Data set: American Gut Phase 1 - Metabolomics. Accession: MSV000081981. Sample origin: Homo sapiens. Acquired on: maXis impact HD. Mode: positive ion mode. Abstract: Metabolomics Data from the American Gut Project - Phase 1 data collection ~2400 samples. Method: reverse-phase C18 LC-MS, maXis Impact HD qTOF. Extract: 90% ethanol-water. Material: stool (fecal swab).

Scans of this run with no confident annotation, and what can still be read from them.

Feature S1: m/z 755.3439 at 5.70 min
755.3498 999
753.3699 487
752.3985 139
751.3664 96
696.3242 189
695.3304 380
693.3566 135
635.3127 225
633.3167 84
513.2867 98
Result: Tentative composition C35H56NaO16+. This ion alone may not settle the call.

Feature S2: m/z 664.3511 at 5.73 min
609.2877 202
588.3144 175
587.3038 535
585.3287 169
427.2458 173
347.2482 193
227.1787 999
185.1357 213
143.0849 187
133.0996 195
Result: Tentative composition C31H54NO14+. This ion alone may not settle the call.
Peak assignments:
  m/z 588.3144 C29H48O12+•
  m/z 587.3038 C29H47O12+ (C2H7NO2 lost)
  m/z 585.3287 C30H49O11+ (CH5NO3 lost)
  m/z 227.1787 C17H23+
  m/z 143.0849 C11H11+

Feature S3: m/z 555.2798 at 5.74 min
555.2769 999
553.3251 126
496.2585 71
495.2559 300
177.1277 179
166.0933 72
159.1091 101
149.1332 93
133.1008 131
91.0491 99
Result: Mass differences fit C2H4O2 to 495.2559. Fragments with one fitting formula: 149.1332 C11H17+, 133.1008 C10H13+.

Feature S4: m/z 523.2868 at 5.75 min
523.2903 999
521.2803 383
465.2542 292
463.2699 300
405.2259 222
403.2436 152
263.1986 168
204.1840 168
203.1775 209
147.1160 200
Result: Likely formula C26H44O9 ([M+Na]+, ion C26H44NaO9+).

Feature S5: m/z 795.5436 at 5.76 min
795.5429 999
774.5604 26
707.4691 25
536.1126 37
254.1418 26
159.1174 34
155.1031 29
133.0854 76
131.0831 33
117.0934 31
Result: Tentative composition C39H80NaO14+. This ion alone may not settle the call.

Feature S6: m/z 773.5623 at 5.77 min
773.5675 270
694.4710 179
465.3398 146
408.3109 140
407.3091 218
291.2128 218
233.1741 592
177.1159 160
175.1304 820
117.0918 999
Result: Tentative composition C39H81O14+. A better scan would help confirm this. Some main peaks are unassigned, so the spectrum may be mixed.

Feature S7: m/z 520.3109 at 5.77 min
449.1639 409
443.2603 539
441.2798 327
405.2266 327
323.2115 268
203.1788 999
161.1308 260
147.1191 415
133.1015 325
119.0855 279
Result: Composition C25H46NO10+; not identified further. A better scan would help confirm this.

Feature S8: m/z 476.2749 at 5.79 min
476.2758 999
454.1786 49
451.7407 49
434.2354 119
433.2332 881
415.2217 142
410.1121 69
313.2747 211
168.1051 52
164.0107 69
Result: Tentatively the lipid LPE 16:0 (C21H44NO7P, [M+Na]+).
Peak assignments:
  m/z 476.2758 C21H44NNaO7P+ (precursor)
  m/z 433.2332 C19H39NaO7P+ (C2H5N lost)
  m/z 415.2217 C19H37NaO6P+ (C2H7NO lost)
  m/z 313.2747 C19H37O3+ (C2H7NNaO4P lost)

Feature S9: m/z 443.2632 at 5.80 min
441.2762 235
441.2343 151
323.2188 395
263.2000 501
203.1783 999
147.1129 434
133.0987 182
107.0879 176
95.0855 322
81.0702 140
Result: Tentative composition C23H39O8+.
Peak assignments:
  m/z 263.2000 C17H27O2+ (C6H12O6 lost)
  m/z 203.1783 C15H23+
  m/z 95.0855 C7H11+
  m/z 81.0702 C6H9+

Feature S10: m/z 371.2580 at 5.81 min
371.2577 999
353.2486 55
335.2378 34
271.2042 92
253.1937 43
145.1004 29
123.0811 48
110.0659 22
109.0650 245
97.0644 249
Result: Tentatively CC(C=CC(=O)O)C1CCC2C3CCC4=CC(=O)CCC4(C)C3CCC12C or a related isomer (C24H34O3, [M+H]+). Likely class: Steroids and steroid derivatives.
Structure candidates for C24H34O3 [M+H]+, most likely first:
  0.40 CC(C=CC(=O)O)C1CCC2C3CCC4=CC(=O)CCC4(C)C3CCC12C
  0.05 CC1CCC2(C)C(CCC23CCC(=O)O3)C12CCC1=CC(=O)CCC1(C)C2
  0.03 CC1C2C3CCC4=CC(=O)CCC4(C)C3CCC2(C)C2(CCC(=O)O2)C1C
  0.52 not listed
Peak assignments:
  m/z 371.2577 C24H35O3+ (precursor)
  m/z 353.2486 C24H33O2+ (H2O lost)
  m/z 335.2378 C24H31O+ (2 H2O lost)
  m/z 271.2042 C19H27O+ (C5H8O2 lost)
  m/z 253.1937 C19H25+ (C5H10O3 lost)
  m/z 145.1004 C11H13+
  m/z 123.0811 C8H11O+
  m/z 109.0650 C7H9O+
  m/z 97.0644 C6H9O+

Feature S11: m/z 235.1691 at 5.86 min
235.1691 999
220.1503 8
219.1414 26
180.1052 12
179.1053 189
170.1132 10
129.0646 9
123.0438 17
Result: [M+H]+ of C15H22O2, probably 3,5-Ditert-butyl-4-hydroxybenzaldehyde, CC(C)(C)c1cc(C=O)cc(C(C)(C)C)c1O. A better scan would help confirm this.
Structure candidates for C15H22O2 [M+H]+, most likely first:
  0.74 3,5-Ditert-butyl-4-hydroxybenzaldehyde, CC(C)(C)c1cc(C=O)cc(C(C)(C)C)c1O
  0.11 3,5-Di-tert-butylsalicylaldehyde, CC(C)(C)c1cc(C=O)c(O)c(C(C)(C)C)c1
  0.15 not listed
Peak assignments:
  m/z 235.1691 C15H23O2+ (precursor)
  m/z 179.1053 C11H15O2+ (C4H8 lost)
  m/z 123.0438 C7H7O2+ (C8H16 lost)

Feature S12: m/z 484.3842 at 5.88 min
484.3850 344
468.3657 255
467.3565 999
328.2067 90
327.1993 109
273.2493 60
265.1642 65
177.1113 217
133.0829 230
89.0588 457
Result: Tentatively CCCCCCCCCCOCCOCCOCCOCCOCCOCCOCCO or a related isomer (C24H50O8, [M+NH4]+). Likely class: Organooxygen compounds.
Structure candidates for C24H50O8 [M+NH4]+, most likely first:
  0.55 CCCCCCCCCCOCCOCCOCCOCCOCCOCCOCCO
  0.06 CC(C)CCCCCCCOCCOCCOCCOCCOCCOCCOCCO
  0.39 not listed
Peak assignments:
  m/z 484.3850 C24H54NO8+ (precursor)
  m/z 467.3565 C24H51O8+ (NH3 lost)
  m/z 327.1993 C14H31O8+ (C10H23N lost)
  m/z 265.1642 C12H25O6+
  m/z 177.1113 C8H17O4+
  m/z 89.0588 C4H9O2+

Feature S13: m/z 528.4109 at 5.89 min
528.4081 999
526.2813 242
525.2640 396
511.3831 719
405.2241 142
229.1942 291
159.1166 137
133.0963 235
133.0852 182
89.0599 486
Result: Likely formula C26H54O9 ([M+NH4]+, ion C26H58NO9+).

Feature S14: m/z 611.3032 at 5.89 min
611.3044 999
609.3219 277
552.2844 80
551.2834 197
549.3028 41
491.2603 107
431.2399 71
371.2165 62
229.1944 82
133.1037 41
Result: Tentative composition C29H48NaO12+. A better scan would help confirm this.
Peak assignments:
  m/z 611.3044 C29H48NaO12+ (precursor)
  m/z 549.3028 C28H46NaO9+ (CH2O3 lost)
  m/z 431.2399 C23H36NaO6+ (C6H12O6 lost)
  m/z 371.2165 C21H32NaO4+
  m/z 229.1944 C17H25+

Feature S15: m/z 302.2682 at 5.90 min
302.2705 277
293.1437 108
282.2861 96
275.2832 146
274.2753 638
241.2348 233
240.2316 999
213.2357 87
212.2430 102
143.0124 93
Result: Composition C17H36NO3+; not identified further. A better scan would help confirm this.

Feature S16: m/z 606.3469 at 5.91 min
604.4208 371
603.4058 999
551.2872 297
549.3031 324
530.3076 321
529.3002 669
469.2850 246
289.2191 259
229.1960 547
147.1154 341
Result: Tentative composition C29H52NO12+. A better scan would help confirm this.

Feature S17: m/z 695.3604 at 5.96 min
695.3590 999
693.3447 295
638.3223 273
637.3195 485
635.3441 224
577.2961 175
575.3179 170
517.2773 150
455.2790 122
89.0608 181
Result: Tentative composition C36H55O13+. A better scan would help confirm this.
Peak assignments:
  m/z 695.3590 C36H55O13+ (precursor)
  m/z 637.3195 C33H49O12+ (C3H6O lost)
  m/z 635.3441 C34H51O11+ (C2H4O2 lost)
  m/z 577.2961 C31H45O10+ (C5H10O3 lost)
  m/z 575.3179 C32H47O9+ (C4H8O4 lost)
  m/z 517.2773 C29H41O8+ (C7H14O5 lost)
  m/z 455.2790 C28H39O5+

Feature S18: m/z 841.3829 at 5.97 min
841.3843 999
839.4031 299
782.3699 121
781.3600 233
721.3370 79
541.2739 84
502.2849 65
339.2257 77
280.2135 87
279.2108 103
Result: Tentative composition C39H62NaO18+. This ion alone may not settle the call.

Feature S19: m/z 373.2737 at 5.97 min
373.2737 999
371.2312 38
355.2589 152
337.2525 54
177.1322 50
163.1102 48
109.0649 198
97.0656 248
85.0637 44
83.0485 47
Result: Composition C24H37O3+; not identified further.

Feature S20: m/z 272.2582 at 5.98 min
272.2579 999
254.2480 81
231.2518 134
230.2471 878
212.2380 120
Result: Tentatively N-dodecyl-N-(2-hydroxyethyl)acetamide, CCCCCCCCCCCCN(CCO)C(C)=O or a related isomer (C16H33NO2, [M+H]+). Likely class: Carboxylic acids and derivatives.
Structure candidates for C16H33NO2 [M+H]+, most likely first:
  0.70 N-dodecyl-N-(2-hydroxyethyl)acetamide, CCCCCCCCCCCCN(CCO)C(C)=O
  0.30 not listed
Peak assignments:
  m/z 272.2579 C16H34NO2+ (precursor)
  m/z 254.2480 C16H32NO+ (H2O lost)
  m/z 230.2471 C14H32NO+ (C2H2O lost)
  m/z 212.2380 C14H30N+ (C2H4O2 lost)

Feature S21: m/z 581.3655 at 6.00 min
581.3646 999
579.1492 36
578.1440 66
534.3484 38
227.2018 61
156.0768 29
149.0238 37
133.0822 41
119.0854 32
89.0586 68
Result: Fragments with one fitting formula: 119.0854 C9H11+, 89.0586 C4H9O2+. Commonly read as 89.0586 (polyethylene glycol unit), though other structures fit.

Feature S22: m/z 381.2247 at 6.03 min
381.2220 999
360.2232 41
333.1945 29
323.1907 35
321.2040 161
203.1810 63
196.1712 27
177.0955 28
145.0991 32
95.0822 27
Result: Tentative composition C19H34NaO6+.

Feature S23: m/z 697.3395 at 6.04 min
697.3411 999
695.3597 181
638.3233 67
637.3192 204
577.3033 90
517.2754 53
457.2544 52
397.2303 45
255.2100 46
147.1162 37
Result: Tentative composition C33H54NaO14+. A better scan would help confirm this.

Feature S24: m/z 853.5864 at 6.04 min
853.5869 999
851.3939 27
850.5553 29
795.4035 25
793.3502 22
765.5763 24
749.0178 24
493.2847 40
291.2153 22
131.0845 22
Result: Tentative composition C42H86NaO15+. This ion alone may not settle the call.

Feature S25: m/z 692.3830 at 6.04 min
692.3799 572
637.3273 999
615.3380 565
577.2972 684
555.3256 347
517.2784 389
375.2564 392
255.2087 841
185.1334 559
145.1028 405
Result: Tentative composition C33H58NO14+. A better scan would help confirm this.
Peak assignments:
  m/z 692.3799 C33H58NO14+ (precursor)
  m/z 637.3273 C29H51NO14+•
  m/z 615.3380 C31H51O12+ (C2H7NO2 lost)
  m/z 577.2972 C31H45O10+ (C2H13NO4 lost)
  m/z 375.2564 C26H33NO+•
  m/z 255.2087 C19H27+

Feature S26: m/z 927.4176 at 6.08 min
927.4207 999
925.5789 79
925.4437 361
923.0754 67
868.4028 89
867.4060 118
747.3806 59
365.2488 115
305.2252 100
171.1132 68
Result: Tentative composition C43H68NaO20+. A better scan would help confirm this.
Peak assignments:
  m/z 927.4207 C43H68NaO20+ (precursor)
  m/z 365.2488 C25H33O2+

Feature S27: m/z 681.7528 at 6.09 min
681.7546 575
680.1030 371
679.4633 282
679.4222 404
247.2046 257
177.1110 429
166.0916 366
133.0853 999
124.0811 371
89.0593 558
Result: Fragments with one fitting formula: 89.0593 C4H9O2+. Commonly read as 89.0593 (polyethylene glycol unit), though other structures fit.

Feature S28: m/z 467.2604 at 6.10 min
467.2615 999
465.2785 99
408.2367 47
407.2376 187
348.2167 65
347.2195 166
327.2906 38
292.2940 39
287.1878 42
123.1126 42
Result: Tentative composition C23H40NaO8+.

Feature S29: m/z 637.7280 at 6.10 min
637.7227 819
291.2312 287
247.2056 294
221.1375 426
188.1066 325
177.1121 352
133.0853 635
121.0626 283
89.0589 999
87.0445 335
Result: Fragments with one fitting formula: 89.0589 C4H9O2+, 87.0445 C4H7O2+. Commonly read as 89.0589 (polyethylene glycol unit), though other structures fit.

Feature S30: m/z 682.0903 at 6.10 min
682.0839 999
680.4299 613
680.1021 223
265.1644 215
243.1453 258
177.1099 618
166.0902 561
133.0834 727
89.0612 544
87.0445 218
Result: Fragments with one fitting formula: 87.0445 C4H7O2+.

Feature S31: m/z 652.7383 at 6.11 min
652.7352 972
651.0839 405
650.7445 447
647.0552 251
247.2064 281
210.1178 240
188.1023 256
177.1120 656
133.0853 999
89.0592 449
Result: Fragments with one fitting formula: 89.0592 C4H9O2+. Commonly read as 89.0592 (polyethylene glycol unit), though other structures fit.

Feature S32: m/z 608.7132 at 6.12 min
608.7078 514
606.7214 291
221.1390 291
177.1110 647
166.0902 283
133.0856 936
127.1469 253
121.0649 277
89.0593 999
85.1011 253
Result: Fragments with one fitting formula: 127.1469 C9H19+, 121.0649 C8H9O+, 89.0593 C4H9O2+, 85.1011 C6H13+. Commonly read as 89.0593 (polyethylene glycol unit), though other structures fit.

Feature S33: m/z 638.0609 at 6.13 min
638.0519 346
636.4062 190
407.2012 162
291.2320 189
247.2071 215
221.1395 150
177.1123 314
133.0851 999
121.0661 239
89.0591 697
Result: Fragments with one fitting formula: 89.0591 C4H9O2+. Commonly read as 89.0591 (polyethylene glycol unit), though other structures fit.

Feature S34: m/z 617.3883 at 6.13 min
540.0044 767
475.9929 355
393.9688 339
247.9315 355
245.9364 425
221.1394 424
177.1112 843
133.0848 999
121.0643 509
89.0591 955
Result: Fragments with one fitting formula: 89.0591 C4H9O2+. Commonly read as 89.0591 (polyethylene glycol unit), though other structures fit.
